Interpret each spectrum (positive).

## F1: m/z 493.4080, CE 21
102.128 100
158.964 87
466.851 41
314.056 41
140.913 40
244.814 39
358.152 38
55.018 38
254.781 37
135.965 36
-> Best ion formula, uncertain: C30H54NO4+. The selected precursor is its M+1 isotope peak. tR 24.2 min.

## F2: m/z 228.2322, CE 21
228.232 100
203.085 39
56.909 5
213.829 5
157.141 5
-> Best ion formula, uncertain: C14H30NO+. tR 24.2 min.

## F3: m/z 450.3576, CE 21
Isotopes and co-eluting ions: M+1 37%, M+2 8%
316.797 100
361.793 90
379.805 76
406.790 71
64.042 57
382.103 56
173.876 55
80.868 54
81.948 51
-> Best ion formula, uncertain: C27H48NO4+. This scan alone may not settle the call. Much of the strong signal is not assigned to this ion. tR 24.3 min.

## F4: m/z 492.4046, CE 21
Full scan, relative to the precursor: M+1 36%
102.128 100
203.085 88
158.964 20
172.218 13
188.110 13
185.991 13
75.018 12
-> [M+H]+ of C30H53NO4; probably CCCCCCNC(=O)CCC(C)C1CCC2C3C(O)CC4CC(O)CCC4(C)C3CC(O)C12C or a near isomer. tR 24.2 min.

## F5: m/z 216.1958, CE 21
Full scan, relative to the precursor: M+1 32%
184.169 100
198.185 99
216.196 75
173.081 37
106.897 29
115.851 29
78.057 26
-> Ion C12H26NO2+, likely [M+H]+ of C12H25NO2; structure open. This scan alone may not settle the call. tR 24.2 min.
Assigned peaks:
- 216.196 = C12H26NO2+ (precursor)
- 198.185 = C12H24NO+ (H2O lost)
- 184.169 = C11H22NO+ (CH4O lost)

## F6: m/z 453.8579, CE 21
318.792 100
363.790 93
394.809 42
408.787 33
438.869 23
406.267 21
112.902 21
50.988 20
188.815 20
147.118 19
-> Reads as inorganic or metal-containing ion. The spectrum may be mixed. tR 24.2 min.

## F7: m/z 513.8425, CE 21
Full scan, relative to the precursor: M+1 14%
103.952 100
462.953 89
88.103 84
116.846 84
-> Reads as inorganic or metal-containing ion. tR 24.2 min.

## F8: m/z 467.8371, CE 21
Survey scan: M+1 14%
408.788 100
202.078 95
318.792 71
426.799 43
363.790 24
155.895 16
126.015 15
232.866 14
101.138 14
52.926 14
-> Reads as inorganic or metal-containing ion. tR 24.3 min.

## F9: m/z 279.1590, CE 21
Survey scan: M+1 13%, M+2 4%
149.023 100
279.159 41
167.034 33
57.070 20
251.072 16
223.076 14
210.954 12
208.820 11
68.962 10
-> [M+H]+ of C16H22O4; best candidate, uncertain: MEHP, CCCCC(CC)COC(=O)c1ccccc1C(=O)O. tR 24.3 min.
Assigned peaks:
- 279.159 = C16H23O4+ (precursor)
- 167.034 = C8H7O4+ (C8H16 lost)
- 149.023 = C8H5O3+ (C8H18O lost)
- 57.070 = C4H9+
Structure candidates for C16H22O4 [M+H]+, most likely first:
- MEHP, CCCCC(CC)COC(=O)c1ccccc1C(=O)O 0.64
- Octyl hydrogen phthalate, CCCCCCCCOC(=O)c1ccccc1C(=O)O 0.04
- something else 0.32

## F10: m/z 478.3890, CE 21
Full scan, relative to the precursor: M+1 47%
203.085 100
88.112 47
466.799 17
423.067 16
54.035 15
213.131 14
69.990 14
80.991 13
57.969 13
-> Best ion formula, uncertain: C29H52NO4+. tR 24.2 min.

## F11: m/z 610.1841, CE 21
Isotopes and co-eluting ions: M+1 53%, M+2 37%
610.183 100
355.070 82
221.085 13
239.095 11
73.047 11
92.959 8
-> Reads as siloxane background ion. This scan alone may not settle the call. tR 24.2 min.

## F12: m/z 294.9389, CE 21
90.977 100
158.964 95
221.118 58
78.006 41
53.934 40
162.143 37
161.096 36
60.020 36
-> Probably not a sample metabolite as such: salt cluster ion, C4O4F6Na3+. This scan alone may not settle the call. The spectrum may be mixed. tR 24.2 min.

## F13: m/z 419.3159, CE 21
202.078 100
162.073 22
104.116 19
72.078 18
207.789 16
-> Best ion formula, uncertain: C26H43O4+. This scan alone may not settle the call. tR 24.3 min.

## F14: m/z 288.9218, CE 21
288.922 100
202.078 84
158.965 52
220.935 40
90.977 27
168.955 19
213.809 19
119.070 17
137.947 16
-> Reads as inorganic or metal-containing ion. tR 24.3 min.

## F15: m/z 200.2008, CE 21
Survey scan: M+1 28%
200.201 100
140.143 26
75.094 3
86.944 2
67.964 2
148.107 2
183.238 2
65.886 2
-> Ion C12H26NO+, likely [M+H]+ of C12H25NO; structure open. tR 24.3 min.
Assigned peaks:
- 200.201 = C12H26NO+ (precursor)
- 140.143 = C9H18N+ (C3H8O lost)

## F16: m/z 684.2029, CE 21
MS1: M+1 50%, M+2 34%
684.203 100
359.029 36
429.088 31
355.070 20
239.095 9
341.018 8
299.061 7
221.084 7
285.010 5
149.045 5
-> Reads as siloxane background ion. tR 24.2 min.

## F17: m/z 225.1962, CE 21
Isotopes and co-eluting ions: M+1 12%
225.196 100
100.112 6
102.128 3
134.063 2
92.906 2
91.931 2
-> Ion C13H25N2O+, likely [M+H]+ of C13H24N2O; structure open. tR 24.3 min.
Assigned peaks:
- 225.196 = C13H25N2O+ (precursor)
- 102.128 = C6H16N+ (C7H9NO lost)
- 100.112 = C6H14N+ (C7H11NO lost)
Structure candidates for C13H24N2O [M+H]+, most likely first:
- Dicyclohexylurea, O=C(NC1CCCCC1)NC1CCCCC1 0.36
- something else 0.64

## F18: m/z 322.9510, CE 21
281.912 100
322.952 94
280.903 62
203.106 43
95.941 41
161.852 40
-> Reads as inorganic or metal-containing ion. tR 24.3 min.

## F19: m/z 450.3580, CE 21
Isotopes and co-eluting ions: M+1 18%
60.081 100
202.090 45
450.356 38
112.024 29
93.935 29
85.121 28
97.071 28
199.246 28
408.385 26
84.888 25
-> Best ion formula, uncertain: C27H48NO4+. This scan alone may not settle the call. Much of the strong signal is not assigned to this ion. tR 24.2 min.

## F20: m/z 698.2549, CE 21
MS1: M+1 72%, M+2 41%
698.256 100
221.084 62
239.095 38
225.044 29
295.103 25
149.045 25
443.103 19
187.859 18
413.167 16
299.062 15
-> Reads as siloxane background ion. tR 24.2 min.

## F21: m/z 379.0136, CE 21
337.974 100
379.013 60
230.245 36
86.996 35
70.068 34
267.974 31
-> Reads as inorganic or metal-containing ion. This scan alone may not settle the call. tR 24.2 min.

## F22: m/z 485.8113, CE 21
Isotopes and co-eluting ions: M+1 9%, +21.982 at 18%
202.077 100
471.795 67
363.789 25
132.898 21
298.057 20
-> Reads as inorganic or metal-containing ion. This scan alone may not settle the call. tR 24.3 min.

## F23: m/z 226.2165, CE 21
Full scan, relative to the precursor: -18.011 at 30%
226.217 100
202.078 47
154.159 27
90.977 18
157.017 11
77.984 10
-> Best ion formula, uncertain: C14H28NO+. This scan alone may not settle the call. tR 24.3 min.

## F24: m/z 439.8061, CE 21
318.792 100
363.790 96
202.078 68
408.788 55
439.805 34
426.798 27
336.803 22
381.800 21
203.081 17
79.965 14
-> Reads as inorganic or metal-containing ion. tR 24.3 min.

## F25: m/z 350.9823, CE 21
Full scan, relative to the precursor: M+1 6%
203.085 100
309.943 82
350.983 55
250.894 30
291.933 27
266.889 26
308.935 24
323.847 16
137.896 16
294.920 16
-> Reads as inorganic or metal-containing ion. This scan alone may not settle the call. tR 24.2 min.

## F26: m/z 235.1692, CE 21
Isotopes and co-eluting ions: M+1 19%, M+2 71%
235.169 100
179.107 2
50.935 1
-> Composition C15H23O2+; not identified further. This scan alone may not settle the call. tR 24.2 min.
Assigned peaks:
- 235.169 = C15H23O2+ (precursor)
- 179.107 = C11H15O2+ (C4H8 lost)

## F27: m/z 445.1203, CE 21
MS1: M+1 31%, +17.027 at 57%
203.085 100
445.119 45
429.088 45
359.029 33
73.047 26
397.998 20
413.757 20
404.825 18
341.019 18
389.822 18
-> Reads as siloxane background ion. tR 24.2 min.

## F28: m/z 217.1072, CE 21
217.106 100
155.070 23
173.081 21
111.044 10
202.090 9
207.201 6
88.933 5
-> Best ion formula, uncertain: C10H17O5+. This spectrum alone may not be enough to confirm it. tR 24.2 min.
Assigned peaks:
- 217.106 = C10H17O5+ (precursor)
- 173.081 = C8H13O4+ (C2H4O lost)
- 155.070 = C8H11O3+ (C2H6O2 lost)
- 111.044 = C6H7O2+ (C4H10O3 lost)
Structure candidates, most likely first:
- bis(2-hydroxyethyl) hexanedioate, O=C(CCCCC(=O)OCCO)OCCO as [M+H-H2O]+ 0.10
- Lactone G (AA-DEG), O=C1CCCCC(=O)OCCOCCO1 as [M+H]+ 0.10
- 6-[2-(2-hydroxyethoxy)ethoxy]-6-oxohexanoic acid, O=C(O)CCCCC(=O)OCCOCCO as [M+H-H2O]+ 0.07
- something else 0.73

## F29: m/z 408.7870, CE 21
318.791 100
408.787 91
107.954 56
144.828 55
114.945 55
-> Reads as inorganic or metal-containing ion. tR 24.2 min.

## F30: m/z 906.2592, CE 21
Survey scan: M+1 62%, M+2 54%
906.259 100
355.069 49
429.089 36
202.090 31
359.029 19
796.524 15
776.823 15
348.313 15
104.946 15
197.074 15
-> Reads as siloxane background ion. This scan alone may not settle the call. tR 24.3 min.

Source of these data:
Organism: Homo sapiens; human cytomegalovirus
Instrument: Thermo Orbitrap Exploris 240
Study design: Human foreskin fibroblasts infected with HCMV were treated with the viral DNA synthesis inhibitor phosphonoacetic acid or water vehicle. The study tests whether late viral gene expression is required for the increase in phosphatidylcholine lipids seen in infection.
Sample metadata: method: positive mode, reversed phase C18; strain: primary human foreskin fibroblasts (HFF); time: 72 hours post infection; material: cultured primary fibroblast cells; treatment: HCMV infection with vehicle (water)
Data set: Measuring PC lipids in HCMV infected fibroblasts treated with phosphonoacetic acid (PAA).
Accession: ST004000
